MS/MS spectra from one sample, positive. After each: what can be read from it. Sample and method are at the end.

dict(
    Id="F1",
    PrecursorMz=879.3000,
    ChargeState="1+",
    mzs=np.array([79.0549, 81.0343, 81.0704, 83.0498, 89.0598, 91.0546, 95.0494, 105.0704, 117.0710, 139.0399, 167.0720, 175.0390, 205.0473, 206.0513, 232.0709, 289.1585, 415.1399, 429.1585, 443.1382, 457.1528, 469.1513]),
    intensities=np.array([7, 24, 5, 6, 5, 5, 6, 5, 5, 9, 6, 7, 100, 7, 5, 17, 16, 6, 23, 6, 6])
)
Fragments with one fitting formula: 105.0704 C8H9+, 91.0546 C7H7+, 89.0598 C4H9O2+, 79.0549 C6H7+. Retention 3.4 min.

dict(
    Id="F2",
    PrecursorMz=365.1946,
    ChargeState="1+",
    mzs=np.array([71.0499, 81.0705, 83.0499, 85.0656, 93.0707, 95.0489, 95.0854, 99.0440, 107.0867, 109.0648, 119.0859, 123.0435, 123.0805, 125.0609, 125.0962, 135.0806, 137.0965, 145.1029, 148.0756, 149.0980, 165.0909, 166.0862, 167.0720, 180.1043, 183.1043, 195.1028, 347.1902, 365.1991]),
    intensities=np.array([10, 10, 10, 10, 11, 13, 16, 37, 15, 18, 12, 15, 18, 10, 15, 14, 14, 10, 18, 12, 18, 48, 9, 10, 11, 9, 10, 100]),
    ann=["C4H7O+", "C6H9+", "C5H7O+", "C5H9O+", "C7H9+", "C6H7O+", "C7H11+", "C5H7O2+", "C8H11+", "C7H9O+", "C9H11+", "C7H7O2+", "C8H11O+", "C7H9O2+", "C8H13O+", "C9H11O+", "C9H13O+", "", "", "", "C10H13O2+", "", "", "", "", "C11H15O3+ (loss of C9H14O3)", "", "C20H29O6+ (precursor)"]
)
Ion formula probably C20H29O6+. A better scan would help confirm this. Retention 3.4 min.

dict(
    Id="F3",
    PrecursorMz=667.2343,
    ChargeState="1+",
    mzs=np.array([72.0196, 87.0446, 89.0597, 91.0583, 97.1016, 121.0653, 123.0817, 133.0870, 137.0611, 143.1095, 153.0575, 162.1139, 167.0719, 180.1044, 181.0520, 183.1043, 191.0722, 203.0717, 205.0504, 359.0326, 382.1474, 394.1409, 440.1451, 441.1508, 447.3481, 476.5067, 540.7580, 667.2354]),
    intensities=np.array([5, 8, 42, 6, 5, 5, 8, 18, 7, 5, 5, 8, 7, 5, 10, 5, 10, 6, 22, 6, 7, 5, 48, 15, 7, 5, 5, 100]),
    ann=["", "C4H7O2+", "C4H9O2+", "", "C7H13+", "C8H9O+", "C8H11O+", "C6H13O3+", "C8H9O2+", "", "", "", "", "", "", "", "", "C12H11O3+", "C11H9O4+", "", "", "", "", "", "", "", "", "C33H40NaO13+ (precursor)"]
)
Ion formula probably C33H40NaO13+. A better scan would help confirm this. Retention 3.4 min.
Chance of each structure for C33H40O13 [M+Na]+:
COc1cc(C2OCC3C(c4cc(OC)c(OC(CO)C(O)c5ccc(OC)c(O)c5OC)c(OC)c4)OCC23)cc(OC)c1O (24%)
COc1cc(C(O)C(CO)Oc2c(OC)cc(C3OCC4C(c5cc(OC)c(O)c(OC)c5)OCC34)cc2OC)cc(OC)c1O (13%)
other (63%)

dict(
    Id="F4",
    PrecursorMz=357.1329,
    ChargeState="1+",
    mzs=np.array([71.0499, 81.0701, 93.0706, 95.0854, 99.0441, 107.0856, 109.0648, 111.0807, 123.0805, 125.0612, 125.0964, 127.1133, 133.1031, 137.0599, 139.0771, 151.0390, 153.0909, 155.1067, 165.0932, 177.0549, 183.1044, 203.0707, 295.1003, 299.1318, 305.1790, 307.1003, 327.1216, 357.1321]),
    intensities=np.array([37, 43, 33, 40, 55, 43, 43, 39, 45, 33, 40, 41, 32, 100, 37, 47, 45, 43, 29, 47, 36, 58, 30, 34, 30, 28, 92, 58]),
    ann=["C4H7O+", "C6H9+", "C7H9+", "C7H11+", "C5H7O2+", "C8H11+", "C7H9O+", "C7H11O+", "C8H11O+", "", "C8H13O+", "", "", "C8H9O2+", "", "C8H7O3+", "C9H13O2+", "C9H15O2+", "", "C10H9O3+ (loss of C10H12O3)", "", "C12H11O3+ (loss of C8H10O3)", "", "", "", "", "C19H19O5+ (loss of CH2O)", "C20H21O6+ (precursor)"]
)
Ion C20H21O6+, likely [M+H]+ of C20H20O6; structure open. A better scan would help confirm this. Retention 3.4 min.
Chance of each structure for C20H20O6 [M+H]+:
Balanophonin, COc1cc(C2Oc3c(OC)cc(C=CC=O)cc3C2CO)ccc1O (12%)
other (88%)

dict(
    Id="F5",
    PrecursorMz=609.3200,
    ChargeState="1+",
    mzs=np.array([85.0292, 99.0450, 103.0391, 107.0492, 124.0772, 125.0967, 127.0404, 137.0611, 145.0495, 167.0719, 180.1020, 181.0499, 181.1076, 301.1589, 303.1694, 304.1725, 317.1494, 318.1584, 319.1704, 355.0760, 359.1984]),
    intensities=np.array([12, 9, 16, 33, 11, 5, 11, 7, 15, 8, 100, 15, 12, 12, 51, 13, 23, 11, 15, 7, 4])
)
Fragments with one fitting formula: 124.0772 C7H10NO+, 103.0391 C4H7O3+, 99.0450 C5H7O2+, 85.0292 C4H5O2+. Retention 3.4 min.

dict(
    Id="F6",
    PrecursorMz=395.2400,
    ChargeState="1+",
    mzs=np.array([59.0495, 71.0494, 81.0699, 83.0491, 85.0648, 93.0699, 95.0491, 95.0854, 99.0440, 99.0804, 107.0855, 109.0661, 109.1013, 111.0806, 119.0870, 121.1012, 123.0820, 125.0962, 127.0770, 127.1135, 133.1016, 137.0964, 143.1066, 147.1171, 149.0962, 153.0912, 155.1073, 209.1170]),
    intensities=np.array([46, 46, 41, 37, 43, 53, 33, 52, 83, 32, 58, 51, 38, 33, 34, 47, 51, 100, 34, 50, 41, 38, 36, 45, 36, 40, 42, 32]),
    ann=["C3H7O+", "C4H7O+", "C6H9+", "C5H7O+", "C5H9O+", "C7H9+", "C6H7O+", "C7H11+", "C5H7O2+", "C6H11O+", "C8H11+", "C7H9O+", "C8H13+", "C7H11O+", "C9H11+", "C9H13+", "", "C8H13O+", "", "", "C10H13+", "C9H13O+", "C8H15O2+", "C11H15+", "C10H13O+", "C9H13O2+", "C9H15O2+", "C12H17O3+ (loss of C10H18O3)"]
)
Ion formula probably C22H35O6+. Retention 3.4 min.
Chance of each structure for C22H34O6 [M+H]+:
CC1(C)OC2(CCC(C)(C3CCC(C4(C)CCC(=O)O4)O3)O2)C2(C)CCC1O2 (23%)
other (77%)

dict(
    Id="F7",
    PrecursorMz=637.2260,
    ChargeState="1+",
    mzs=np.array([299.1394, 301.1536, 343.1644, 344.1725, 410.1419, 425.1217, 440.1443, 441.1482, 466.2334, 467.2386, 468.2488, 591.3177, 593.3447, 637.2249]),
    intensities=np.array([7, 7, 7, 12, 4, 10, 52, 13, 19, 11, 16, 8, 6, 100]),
    ann=["C20H20NaO+", "C20H22NaO+", "C22H24NaO2+", "", "", "", "", "", "", "", "", "", "", "C32H38NaO12+ (precursor)"]
)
Ion formula probably C32H38NaO12+. Likely class: Furanoid lignans. Retention 3.4 min.
Chance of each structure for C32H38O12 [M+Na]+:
buddlenol C, COc1cc(C(O)C(CO)Oc2c(OC)cc(C3OCC4C(c5cc(OC)c(O)c(OC)c5)OCC34)cc2OC)ccc1O (19%)
COc1cc(C(O)C(CO)Oc2c(OC)cc(C3OC(c4cc(OC)c(O)c(OC)c4)C4COCC34)cc2OC)ccc1O (12%)
COc1ccc(C(O)C(CO)Oc2c(OC)cc(C3OCC4C(c5cc(OC)c(O)c(OC)c5)OCC34)cc2OC)cc1O (11%)
COc1cc(C(O)C(OC)Oc2c(OC)cc(C3OCC4C(c5cc(OC)c(O)c(OC)c5)OCC34)cc2OC)ccc1O (6%)
COc1cc(C2OCC3C(c4cc(OC)c(OC(CO)C(O)c5cccc(O)c5OC)c(OC)c4)OCC23)cc(OC)c1O (6%)
other (46%)

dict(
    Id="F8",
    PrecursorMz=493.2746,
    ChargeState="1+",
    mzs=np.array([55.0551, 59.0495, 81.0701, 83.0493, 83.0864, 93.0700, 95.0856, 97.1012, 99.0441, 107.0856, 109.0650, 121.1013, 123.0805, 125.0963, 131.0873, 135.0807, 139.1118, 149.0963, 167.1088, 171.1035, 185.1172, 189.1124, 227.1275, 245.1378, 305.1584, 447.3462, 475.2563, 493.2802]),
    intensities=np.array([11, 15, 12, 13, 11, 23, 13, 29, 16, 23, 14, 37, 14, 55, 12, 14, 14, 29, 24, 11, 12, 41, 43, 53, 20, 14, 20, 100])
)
Ranked ion formulas (unconfirmed): C22H41N2O10+, score 0.09. Fragments with one fitting formula: 121.1013 C9H13+, 107.0856 C8H11+, 97.1012 C7H13+, 95.0856 C7H11+, 93.0700 C7H9+, 83.0864 C6H11+, 81.0701 C6H9+, 59.0495 C3H7O+, 55.0551 C4H7+. Retention 3.4 min.

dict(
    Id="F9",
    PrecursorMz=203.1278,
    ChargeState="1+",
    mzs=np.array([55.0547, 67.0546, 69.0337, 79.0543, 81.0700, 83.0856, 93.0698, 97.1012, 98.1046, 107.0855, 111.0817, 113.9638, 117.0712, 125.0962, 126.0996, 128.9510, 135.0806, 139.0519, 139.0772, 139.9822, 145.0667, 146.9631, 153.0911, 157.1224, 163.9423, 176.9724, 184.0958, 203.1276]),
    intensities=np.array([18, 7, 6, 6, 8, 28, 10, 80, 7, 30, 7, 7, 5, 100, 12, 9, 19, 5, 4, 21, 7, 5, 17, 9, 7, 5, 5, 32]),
    ann=["C4H7+ (loss of C6H12O4)", "C5H7+ (loss of C5H12O4)", "C4H5O+ (loss of C6H14O3)", "C6H7+ (loss of C4H12O4)", "C6H9+ (loss of C4H10O4)", "C6H11+ (loss of C4H8O4)", "C7H9+ (loss of C3H10O4)", "C7H13+ (loss of C3H6O4)", "", "C8H11+ (loss of C2H8O4)", "C7H11O+ (loss of C3H8O3)", "", "C9H9+ (loss of CH10O4)", "C8H13O+ (loss of C2H6O3)", "", "", "C9H11O+ (loss of CH8O3)", "", "", "", "", "", "C9H13O2+ (loss of CH6O2)", "C9H17O2+ (loss of CH2O2)", "", "", "", "C10H19O4+ (precursor)"]
)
Tentatively COC(=O)CCCCCCCC(=O)O (C10H18O4, [M+H]+). Retention 3.4 min.
Chance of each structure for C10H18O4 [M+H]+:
COC(=O)CCCCCCCC(=O)O (64%)
Sebacic acid, O=C(O)CCCCCCCCC(=O)O (9%)
other (27%)

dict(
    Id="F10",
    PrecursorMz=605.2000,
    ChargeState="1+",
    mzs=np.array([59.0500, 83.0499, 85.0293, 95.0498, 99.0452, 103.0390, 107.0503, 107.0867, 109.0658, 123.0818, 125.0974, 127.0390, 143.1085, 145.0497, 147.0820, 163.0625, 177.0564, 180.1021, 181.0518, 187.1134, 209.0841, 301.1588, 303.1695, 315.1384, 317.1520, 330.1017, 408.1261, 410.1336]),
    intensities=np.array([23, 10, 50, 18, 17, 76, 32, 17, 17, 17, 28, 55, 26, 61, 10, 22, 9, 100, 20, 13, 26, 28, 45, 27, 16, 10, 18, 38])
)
Fragments with one fitting formula: 125.0974 C8H13O+, 123.0818 C8H11O+, 109.0658 C7H9O+, 107.0867 C8H11+, 103.0390 C4H7O3+, 99.0452 C5H7O2+, 85.0293 C4H5O2+, 59.0500 C3H7O+. Retention 3.4 min.

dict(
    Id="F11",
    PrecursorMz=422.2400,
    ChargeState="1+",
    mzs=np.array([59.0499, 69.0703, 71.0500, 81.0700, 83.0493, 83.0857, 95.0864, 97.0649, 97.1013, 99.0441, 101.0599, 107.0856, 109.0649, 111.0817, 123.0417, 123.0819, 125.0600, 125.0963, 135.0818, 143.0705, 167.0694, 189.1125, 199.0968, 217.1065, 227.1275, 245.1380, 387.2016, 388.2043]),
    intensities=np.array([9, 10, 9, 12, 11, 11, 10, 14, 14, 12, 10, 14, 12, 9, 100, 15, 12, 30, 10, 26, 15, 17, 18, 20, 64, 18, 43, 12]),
    ann=["C3H7O+", "C5H9+", "C4H7O+", "C6H9+", "C5H7O+", "C6H11+", "C7H11+", "C6H9O+", "C7H13+", "C5H7O2+", "C5H9O2+", "C8H11+", "C7H9O+", "C7H11O+", "", "", "C7H9O2+", "C8H13O+", "C9H11O+", "C7H11O3+", "C9H11O3+", "C9H17O4+", "C10H15O4+", "C10H17O5+", "C12H19O4+ (loss of C7H17NO5)", "C12H21O5+ (loss of C7H15NO4)", "C19H31O8+ (loss of H2O + NH3)", ""]
)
Ion formula probably C19H36NO9+. A better scan would help confirm this. Retention 3.5 min.

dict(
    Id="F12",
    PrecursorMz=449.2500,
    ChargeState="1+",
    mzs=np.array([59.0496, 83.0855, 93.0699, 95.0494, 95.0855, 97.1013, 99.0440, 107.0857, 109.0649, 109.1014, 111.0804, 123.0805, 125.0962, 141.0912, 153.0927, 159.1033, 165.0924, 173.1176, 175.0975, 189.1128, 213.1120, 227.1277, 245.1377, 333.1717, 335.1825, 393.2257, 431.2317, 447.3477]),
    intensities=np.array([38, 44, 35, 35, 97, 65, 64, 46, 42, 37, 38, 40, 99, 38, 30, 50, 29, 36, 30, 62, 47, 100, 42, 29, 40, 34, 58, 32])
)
Ranked ion formulas (unconfirmed): C20H37N2O9+, score 0.08. Fragments with one fitting formula: 109.1014 C8H13+, 107.0857 C8H11+, 97.1013 C7H13+, 95.0855 C7H11+, 93.0699 C7H9+, 83.0855 C6H11+, 59.0496 C3H7O+. Retention 3.5 min.

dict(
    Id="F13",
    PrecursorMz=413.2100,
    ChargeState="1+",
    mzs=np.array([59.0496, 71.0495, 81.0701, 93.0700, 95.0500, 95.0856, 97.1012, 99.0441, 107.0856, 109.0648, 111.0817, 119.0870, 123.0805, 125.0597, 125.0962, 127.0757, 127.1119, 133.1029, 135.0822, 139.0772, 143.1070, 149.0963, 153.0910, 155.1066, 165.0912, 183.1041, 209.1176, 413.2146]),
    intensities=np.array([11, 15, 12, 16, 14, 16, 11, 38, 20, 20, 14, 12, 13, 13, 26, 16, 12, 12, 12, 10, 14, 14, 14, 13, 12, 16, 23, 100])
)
Ranked ion formulas (unconfirmed): C28H29O3+, score 0.38. Fragments with one fitting formula: 111.0817 C7H11O+, 107.0856 C8H11+, 97.1012 C7H13+, 95.0856 C7H11+, 93.0700 C7H9+, 81.0701 C6H9+, 59.0496 C3H7O+. Retention 3.5 min.

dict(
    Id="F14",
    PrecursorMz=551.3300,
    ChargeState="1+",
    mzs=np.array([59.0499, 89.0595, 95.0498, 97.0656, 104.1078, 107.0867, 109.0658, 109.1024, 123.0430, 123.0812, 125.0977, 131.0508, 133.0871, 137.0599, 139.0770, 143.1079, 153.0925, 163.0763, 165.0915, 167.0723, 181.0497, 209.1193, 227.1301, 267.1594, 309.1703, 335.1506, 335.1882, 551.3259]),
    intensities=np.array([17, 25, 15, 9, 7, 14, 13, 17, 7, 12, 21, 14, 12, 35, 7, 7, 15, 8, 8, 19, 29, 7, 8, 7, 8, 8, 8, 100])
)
Fragments with one fitting formula: 143.1079 C8H15O2+, 109.1024 C8H13+, 109.0658 C7H9O+, 107.0867 C8H11+, 104.1078 C5H14NO+, 89.0595 C4H9O2+, 59.0499 C3H7O+. Retention 3.5 min.

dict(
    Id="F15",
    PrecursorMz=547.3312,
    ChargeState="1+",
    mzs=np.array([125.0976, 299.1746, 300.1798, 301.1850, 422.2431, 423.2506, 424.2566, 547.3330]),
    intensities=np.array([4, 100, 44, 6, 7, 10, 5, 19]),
    ann=["", "C18H23N2O2+", "", "", "C25H32N3O3+ (loss of C7H11NO)", "C27H35O4+ (loss of C5H8N4)", "C25H34N3O3+ (loss of C7H9NO)", "C32H43N4O4+ (precursor)"]
)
Ion C32H43N4O4+, likely [M+H]+ of C32H42N4O4; structure open. A better scan would help confirm this. Retention 3.5 min.

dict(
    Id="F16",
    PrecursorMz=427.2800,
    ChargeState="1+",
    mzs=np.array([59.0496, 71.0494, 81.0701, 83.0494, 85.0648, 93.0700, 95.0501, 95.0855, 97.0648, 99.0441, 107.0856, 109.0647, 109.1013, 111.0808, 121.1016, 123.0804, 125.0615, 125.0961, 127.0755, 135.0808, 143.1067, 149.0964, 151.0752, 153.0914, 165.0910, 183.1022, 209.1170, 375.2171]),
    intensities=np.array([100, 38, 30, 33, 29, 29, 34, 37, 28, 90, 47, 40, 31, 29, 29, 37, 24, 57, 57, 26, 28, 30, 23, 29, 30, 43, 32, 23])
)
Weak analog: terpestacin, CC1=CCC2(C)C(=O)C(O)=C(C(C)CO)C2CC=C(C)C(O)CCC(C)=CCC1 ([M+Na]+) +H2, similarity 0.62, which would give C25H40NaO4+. Ranked ion formulas (unconfirmed): C22H39N2O6+, score 0.18. Fragments with one fitting formula: 121.1016 C9H13+, 109.1013 C8H13+, 107.0856 C8H11+, 95.0855 C7H11+, 95.0501 C6H7O+, 93.0700 C7H9+, 81.0701 C6H9+, 59.0496 C3H7O+. Retention 3.5 min.

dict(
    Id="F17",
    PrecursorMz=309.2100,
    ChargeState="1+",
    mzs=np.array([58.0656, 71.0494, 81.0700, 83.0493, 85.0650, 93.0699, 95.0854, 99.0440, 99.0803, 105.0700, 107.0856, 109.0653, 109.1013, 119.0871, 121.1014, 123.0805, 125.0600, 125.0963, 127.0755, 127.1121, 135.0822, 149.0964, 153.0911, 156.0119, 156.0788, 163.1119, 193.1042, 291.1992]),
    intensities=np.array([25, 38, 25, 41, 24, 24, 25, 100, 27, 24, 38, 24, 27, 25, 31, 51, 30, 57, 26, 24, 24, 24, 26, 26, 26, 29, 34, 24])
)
Neutral losses: H2O to 291.1992. Fragments with one fitting formula: 121.1014 C9H13+, 109.1013 C8H13+, 107.0856 C8H11+, 105.0700 C8H9+, 93.0699 C7H9+, 81.0700 C6H9+, 58.0656 C3H8N+. Retention 3.5 min.

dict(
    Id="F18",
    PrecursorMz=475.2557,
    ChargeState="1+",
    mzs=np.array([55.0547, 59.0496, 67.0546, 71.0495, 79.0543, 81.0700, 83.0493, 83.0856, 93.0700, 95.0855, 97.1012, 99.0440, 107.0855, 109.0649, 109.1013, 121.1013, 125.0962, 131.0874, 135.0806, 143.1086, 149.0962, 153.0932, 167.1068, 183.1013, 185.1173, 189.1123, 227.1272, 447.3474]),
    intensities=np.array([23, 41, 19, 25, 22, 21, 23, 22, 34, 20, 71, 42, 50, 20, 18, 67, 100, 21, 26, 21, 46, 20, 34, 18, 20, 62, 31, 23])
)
Ranked ion formulas (unconfirmed): C23H39O10+, score 0.18. Fragments with one fitting formula: 121.1013 C9H13+, 109.1013 C8H13+, 107.0855 C8H11+, 97.1012 C7H13+, 95.0855 C7H11+, 93.0700 C7H9+, 83.0856 C6H11+, 81.0700 C6H9+, 79.0543 C6H7+, 67.0546 C5H7+, 59.0496 C3H7O+, 55.0547 C4H7+. Retention 3.5 min.

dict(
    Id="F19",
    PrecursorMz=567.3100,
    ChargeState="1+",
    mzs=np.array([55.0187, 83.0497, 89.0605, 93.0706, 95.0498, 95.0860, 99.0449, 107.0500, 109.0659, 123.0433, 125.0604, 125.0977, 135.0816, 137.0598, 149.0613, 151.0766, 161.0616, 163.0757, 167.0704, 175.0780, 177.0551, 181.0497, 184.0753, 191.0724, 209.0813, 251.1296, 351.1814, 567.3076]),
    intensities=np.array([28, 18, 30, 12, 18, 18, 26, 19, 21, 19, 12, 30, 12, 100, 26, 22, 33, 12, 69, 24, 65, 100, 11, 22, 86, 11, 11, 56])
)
Fragments with one fitting formula: 109.0659 C7H9O+, 95.0860 C7H11+, 93.0706 C7H9+, 89.0605 C4H9O2+, 55.0187 C3H3O+. Retention 3.5 min.

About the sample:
Sample origin: Homo sapiens
Acquired on: Q Exactive
Preparation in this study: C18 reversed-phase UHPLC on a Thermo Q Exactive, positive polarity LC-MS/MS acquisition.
Method: C18 RP-UHPLC, positive mode, Q Exactive
Material: feces
Dataset: ONR HumanStudy
MassIVE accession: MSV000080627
